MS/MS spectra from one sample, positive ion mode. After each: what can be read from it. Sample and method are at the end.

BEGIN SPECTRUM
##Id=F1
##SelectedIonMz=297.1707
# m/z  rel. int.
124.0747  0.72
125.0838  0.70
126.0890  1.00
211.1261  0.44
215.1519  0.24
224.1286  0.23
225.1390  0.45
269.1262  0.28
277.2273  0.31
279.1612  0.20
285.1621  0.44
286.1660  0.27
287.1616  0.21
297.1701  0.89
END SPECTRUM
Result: Tentative formulas, best first: C17H21N4O+ (34% of fragment height). It comes off at 241 s.

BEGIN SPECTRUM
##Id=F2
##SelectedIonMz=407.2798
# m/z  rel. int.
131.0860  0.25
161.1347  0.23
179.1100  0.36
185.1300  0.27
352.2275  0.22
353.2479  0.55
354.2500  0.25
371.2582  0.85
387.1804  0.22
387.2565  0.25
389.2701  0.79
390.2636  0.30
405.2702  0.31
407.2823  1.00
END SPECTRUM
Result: Losses from the precursor: H2O to 389.2701, 2 H2O to 371.2582, 3 H2O to 353.2479. Small ions: 131.0860 C10H11+. It comes off at 243 s.

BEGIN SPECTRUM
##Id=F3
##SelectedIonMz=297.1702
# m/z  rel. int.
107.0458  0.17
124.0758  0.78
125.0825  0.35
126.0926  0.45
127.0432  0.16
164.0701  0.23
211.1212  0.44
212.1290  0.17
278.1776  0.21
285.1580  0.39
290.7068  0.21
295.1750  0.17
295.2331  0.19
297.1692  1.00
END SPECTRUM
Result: Small ions: 124.0758 C7H10NO+. It comes off at 243 s.

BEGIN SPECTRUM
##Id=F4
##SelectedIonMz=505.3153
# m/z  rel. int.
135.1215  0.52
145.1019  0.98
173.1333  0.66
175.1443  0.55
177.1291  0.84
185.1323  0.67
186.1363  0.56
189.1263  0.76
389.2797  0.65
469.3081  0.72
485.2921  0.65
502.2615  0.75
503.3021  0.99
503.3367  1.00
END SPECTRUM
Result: Tentative composition C29H45O7+. It comes off at 245 s.

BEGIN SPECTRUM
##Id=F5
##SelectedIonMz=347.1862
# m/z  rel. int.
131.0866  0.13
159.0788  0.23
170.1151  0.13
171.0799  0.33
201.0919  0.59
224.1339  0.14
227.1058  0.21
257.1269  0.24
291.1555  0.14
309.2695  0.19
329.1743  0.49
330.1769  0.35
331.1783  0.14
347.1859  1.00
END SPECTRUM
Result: Tentative composition C20H27O5+. It comes off at 247 s.

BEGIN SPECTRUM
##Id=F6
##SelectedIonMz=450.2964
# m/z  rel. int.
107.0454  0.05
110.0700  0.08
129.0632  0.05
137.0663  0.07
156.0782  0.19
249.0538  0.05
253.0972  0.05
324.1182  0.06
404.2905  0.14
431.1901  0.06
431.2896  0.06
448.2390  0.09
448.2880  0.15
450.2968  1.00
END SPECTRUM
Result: Losses from the precursor: CH2O2 to 404.2905. It comes off at 247 s.

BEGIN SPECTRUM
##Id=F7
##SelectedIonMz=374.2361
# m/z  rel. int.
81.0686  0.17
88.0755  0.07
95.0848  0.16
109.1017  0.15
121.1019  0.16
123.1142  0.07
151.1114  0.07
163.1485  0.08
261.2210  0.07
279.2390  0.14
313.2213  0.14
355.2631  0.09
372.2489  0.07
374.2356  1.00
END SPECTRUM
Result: Small ions: 163.1485 C12H19+, 109.1017 C8H13+, 95.0848 C7H11+, 88.0755 C4H10NO+. It comes off at 248 s.

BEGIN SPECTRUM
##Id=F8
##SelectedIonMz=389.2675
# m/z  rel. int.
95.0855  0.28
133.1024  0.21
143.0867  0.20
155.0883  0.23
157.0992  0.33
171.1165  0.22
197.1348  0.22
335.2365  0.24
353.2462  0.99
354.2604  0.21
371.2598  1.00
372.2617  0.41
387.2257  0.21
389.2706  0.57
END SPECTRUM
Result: The ion is C24H37O4+. It comes off at 248 s.

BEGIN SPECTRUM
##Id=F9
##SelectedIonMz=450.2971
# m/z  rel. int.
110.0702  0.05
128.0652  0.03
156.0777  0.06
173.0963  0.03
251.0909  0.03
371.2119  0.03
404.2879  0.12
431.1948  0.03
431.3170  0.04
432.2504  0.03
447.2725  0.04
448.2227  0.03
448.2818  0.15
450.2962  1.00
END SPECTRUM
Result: Tentative formulas, best first: C24H40N3O5+ (49% of fragment height). Small ions: 110.0702 C5H8N3+. Commonly read as 110.0702 (histidine immonium), though other structures fit. It comes off at 248 s.

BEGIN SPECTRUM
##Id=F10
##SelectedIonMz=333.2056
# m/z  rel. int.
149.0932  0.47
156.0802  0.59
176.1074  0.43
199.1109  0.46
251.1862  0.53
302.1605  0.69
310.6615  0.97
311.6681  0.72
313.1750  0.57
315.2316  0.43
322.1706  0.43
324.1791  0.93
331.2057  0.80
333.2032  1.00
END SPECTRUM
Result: The ion is C20H29O4+. A better scan would help confirm this. Some main peaks are unassigned, so the spectrum may be mixed. It comes off at 248 s.

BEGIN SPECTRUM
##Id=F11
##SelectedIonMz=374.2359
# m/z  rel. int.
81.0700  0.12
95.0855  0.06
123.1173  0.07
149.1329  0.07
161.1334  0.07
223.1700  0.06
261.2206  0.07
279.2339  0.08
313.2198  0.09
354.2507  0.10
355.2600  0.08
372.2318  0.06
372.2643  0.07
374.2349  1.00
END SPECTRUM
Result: Tentative composition C19H36NO4S+. It comes off at 249 s.

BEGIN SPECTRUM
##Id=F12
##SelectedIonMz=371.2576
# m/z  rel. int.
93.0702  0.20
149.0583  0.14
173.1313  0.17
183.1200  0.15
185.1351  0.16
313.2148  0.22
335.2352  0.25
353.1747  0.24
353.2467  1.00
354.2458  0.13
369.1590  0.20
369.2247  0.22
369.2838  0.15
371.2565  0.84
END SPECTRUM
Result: The ion is C24H35O3+. It comes off at 250 s.

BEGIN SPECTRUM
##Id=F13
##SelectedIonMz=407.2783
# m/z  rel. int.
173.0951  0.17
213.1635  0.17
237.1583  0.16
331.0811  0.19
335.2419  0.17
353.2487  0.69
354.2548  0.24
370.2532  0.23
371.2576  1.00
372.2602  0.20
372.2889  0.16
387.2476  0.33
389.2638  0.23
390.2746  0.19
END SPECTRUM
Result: The ion is C24H39O5+. It comes off at 251 s.

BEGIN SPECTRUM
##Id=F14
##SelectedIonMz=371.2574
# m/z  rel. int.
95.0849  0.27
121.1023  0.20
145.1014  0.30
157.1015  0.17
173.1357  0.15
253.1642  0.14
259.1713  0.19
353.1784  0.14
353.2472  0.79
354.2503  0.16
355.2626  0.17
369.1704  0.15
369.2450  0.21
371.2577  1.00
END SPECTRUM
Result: The ion is C24H35O3+. It comes off at 251 s.

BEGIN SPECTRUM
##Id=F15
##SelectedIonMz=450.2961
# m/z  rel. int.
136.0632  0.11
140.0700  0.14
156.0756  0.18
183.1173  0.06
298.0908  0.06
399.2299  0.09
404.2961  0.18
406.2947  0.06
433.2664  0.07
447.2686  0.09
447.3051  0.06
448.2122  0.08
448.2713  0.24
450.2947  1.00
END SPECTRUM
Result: Small ions: 156.0756 C6H10N3O2+. It comes off at 252 s.

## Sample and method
Organism or sample type: Mus musculus
MS platform: maXis
Study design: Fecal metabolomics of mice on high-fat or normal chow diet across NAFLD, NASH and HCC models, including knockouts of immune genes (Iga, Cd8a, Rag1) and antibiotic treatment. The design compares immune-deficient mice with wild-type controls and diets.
Antibiotics: none
Method: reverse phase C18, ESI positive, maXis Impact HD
Health: no IgA
Strain: FVB
Treatment: normal chow diet
Time: 4 months
Extract: ethanol-water (9:1)
Material: feces
Study: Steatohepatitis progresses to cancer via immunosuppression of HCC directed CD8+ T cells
